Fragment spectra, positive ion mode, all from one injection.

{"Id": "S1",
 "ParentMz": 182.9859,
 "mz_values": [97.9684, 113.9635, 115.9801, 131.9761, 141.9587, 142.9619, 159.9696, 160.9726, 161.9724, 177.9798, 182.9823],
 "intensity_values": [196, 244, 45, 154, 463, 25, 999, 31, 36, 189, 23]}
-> Reads as inorganic or metal-containing ion. Retention 13.9 min.

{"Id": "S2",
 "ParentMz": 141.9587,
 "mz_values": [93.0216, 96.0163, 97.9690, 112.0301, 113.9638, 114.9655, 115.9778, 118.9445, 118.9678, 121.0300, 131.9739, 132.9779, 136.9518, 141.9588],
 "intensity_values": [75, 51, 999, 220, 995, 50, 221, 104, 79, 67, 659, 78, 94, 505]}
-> Reads as inorganic or metal-containing ion. Retention 13.9 min.

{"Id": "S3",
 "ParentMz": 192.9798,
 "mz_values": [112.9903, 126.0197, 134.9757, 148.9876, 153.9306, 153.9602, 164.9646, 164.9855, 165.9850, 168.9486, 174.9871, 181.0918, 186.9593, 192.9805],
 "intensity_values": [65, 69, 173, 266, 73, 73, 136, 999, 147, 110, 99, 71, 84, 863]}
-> Best ion formula, uncertain: C8H2ClN2O2+. Retention 13.9 min.

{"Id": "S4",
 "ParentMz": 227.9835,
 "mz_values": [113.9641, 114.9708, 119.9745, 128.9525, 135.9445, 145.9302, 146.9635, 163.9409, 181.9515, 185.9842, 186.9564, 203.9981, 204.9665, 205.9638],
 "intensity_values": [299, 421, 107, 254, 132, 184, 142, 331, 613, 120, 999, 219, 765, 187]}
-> Reads as inorganic or metal-containing ion. Retention 13.9 min.

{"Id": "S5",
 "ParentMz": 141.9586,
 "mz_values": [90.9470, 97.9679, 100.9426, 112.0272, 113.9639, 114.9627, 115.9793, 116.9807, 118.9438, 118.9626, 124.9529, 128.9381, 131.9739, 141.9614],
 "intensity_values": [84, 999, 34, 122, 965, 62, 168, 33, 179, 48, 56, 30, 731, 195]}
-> Reads as inorganic or metal-containing ion. Retention 13.9 min.

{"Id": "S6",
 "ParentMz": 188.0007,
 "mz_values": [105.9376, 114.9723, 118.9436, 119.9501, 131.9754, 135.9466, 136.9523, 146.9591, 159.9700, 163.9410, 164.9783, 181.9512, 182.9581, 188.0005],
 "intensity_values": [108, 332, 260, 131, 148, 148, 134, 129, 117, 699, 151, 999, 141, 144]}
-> Reads as inorganic or metal-containing ion. Retention 13.9 min.

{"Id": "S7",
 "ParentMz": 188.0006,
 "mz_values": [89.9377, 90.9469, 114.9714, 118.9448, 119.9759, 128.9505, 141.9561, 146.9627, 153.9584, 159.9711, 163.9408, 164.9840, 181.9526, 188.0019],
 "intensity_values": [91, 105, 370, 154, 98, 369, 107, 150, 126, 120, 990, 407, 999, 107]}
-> Reads as inorganic or metal-containing ion. Retention 13.9 min.

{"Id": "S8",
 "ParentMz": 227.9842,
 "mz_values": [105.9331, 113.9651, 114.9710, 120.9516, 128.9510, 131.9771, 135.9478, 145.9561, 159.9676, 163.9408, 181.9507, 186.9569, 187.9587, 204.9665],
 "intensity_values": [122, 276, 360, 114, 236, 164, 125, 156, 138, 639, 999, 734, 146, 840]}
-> Reads as inorganic or metal-containing ion. Retention 13.9 min.

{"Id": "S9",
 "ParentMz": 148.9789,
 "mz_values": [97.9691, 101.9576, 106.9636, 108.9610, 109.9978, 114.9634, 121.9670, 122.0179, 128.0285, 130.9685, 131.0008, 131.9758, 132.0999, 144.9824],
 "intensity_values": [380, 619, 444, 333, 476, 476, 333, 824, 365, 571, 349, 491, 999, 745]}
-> Reads as inorganic or metal-containing ion. Retention 14.0 min.

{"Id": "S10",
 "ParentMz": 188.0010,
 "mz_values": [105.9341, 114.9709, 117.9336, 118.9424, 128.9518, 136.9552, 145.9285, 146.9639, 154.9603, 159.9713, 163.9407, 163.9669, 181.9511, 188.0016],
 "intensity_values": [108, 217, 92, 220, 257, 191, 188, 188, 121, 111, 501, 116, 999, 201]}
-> Reads as inorganic or metal-containing ion. Retention 14.0 min.

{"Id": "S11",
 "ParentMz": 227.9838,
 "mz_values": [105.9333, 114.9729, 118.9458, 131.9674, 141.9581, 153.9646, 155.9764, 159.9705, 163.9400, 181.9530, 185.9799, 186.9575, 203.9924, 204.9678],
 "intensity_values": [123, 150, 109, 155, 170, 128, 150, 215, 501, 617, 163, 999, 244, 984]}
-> Reads as inorganic or metal-containing ion. Retention 14.0 min.

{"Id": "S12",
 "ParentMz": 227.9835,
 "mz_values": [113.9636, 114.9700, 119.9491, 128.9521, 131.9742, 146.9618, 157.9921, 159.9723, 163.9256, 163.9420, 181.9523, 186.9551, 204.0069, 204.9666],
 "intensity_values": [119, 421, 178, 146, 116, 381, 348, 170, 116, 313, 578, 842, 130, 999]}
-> Reads as inorganic or metal-containing ion. Retention 14.0 min.

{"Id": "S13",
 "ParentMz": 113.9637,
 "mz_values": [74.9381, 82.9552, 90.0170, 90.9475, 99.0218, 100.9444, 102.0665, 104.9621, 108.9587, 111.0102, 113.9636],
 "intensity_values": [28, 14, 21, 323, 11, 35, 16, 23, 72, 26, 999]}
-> Reads as iron adduct ion (FeC2H4NO+). A better scan would help confirm this. Retention 14.0 min.

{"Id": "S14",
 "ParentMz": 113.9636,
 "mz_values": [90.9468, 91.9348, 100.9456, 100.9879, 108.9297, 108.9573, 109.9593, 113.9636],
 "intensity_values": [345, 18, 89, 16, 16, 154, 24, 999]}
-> Reads as inorganic or metal-containing ion. Retention 14.1 min.

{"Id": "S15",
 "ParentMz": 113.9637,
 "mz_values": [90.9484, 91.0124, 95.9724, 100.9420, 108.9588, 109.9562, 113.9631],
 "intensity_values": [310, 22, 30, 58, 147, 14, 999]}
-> Reads as inorganic or metal-containing ion. Retention 14.1 min.

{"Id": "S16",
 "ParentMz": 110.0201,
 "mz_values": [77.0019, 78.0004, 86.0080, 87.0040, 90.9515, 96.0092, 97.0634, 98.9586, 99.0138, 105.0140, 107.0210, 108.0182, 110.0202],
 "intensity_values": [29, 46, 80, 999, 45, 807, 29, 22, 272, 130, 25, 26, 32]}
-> Reads as magnesium adduct ion (MgC2H7O2Na+). A better scan would help confirm this. Retention 14.1 min.

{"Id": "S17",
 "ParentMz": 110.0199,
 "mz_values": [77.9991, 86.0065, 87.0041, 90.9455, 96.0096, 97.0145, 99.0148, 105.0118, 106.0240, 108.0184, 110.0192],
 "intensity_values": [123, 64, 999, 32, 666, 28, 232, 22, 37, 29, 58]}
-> Reads as magnesium adduct ion (MgC2H7O2Na+). A better scan would help confirm this. Retention 14.1 min.

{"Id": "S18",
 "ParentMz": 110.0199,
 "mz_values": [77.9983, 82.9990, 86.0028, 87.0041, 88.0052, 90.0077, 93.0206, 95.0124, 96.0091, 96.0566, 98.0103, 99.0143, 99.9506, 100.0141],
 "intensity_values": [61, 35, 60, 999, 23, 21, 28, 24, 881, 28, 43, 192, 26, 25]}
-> Reads as magnesium adduct ion (MgC2H7O2Na+). A better scan would help confirm this. Retention 14.1 min.

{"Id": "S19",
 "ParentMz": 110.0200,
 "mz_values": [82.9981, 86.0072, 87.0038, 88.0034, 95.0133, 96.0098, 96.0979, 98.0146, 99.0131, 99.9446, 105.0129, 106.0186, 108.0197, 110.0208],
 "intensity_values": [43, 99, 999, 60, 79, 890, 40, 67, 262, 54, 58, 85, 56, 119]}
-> Reads as magnesium adduct ion (MgC2H7O2Na+). A better scan would help confirm this. Retention 14.1 min.

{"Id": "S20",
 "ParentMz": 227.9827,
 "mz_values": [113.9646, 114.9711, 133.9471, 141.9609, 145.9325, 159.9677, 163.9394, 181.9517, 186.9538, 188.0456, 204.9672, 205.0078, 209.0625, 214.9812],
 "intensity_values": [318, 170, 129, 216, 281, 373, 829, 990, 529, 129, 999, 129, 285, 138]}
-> Reads as inorganic or metal-containing ion. Retention 14.2 min.

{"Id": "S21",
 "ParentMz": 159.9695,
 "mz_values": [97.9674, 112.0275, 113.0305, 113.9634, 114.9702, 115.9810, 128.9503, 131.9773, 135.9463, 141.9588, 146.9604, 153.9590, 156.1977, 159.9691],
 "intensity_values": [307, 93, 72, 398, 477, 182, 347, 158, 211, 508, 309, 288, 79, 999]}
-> Reads as inorganic or metal-containing ion. Retention 14.2 min.

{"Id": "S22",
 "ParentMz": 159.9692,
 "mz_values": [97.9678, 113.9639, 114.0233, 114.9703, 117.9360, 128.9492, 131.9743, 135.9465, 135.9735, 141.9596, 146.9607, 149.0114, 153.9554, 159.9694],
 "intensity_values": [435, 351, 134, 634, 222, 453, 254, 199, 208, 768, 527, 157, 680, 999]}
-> Reads as inorganic or metal-containing ion. Retention 14.3 min.

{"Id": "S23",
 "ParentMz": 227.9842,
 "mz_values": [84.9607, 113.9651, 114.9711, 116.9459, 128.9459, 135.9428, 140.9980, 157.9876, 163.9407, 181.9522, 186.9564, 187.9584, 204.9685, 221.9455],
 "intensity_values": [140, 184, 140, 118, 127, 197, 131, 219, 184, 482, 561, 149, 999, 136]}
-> Reads as inorganic or metal-containing ion. Retention 14.3 min.

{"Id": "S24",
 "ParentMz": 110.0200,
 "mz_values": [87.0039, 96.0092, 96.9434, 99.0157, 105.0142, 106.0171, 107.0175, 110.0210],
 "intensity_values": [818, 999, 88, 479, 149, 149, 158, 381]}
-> Reads as magnesium adduct ion (MgC2H7O2Na+). A better scan would help confirm this. Retention 14.3 min.

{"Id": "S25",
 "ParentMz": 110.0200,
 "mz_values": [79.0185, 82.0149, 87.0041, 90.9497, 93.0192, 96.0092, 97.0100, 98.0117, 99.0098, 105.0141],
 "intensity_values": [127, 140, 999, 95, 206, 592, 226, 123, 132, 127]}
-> Reads as magnesium adduct ion (MgC2H7O2Na+). A better scan would help confirm this. Retention 14.4 min.

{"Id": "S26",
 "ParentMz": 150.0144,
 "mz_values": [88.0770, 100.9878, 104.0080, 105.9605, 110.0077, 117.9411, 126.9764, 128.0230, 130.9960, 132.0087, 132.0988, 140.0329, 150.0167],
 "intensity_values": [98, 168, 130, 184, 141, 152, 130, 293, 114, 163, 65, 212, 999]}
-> Neutral losses: CH2O2 to 104.0080. Retention 14.4 min.

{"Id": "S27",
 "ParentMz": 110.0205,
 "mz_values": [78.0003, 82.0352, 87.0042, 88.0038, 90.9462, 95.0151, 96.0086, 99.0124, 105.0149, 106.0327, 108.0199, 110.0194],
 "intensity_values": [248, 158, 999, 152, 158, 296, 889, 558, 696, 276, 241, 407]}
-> Reads as magnesium adduct ion (MgC2H4N3O+). A better scan would help confirm this. Retention 14.4 min.

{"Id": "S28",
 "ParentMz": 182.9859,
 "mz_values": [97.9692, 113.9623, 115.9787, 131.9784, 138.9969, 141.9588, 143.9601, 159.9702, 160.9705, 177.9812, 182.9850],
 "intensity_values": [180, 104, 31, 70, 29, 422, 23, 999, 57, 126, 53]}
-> Reads as inorganic or metal-containing ion. Retention 14.4 min.

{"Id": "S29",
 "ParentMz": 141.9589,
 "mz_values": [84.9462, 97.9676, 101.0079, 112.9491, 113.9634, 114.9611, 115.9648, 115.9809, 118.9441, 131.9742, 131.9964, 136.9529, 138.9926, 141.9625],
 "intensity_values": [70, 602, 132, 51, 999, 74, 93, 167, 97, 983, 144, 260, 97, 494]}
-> Reads as inorganic or metal-containing ion. Retention 14.4 min.

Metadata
Organism: Mus musculus
Mass spectrometer: Bruker impact HD (Q-TOF)
Preparation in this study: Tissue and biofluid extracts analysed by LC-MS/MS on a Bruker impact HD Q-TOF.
Treatment: poly(I:C) (maternal immune stimulation)
Time: embryonic day 17.5
Material: fetal liver
Study: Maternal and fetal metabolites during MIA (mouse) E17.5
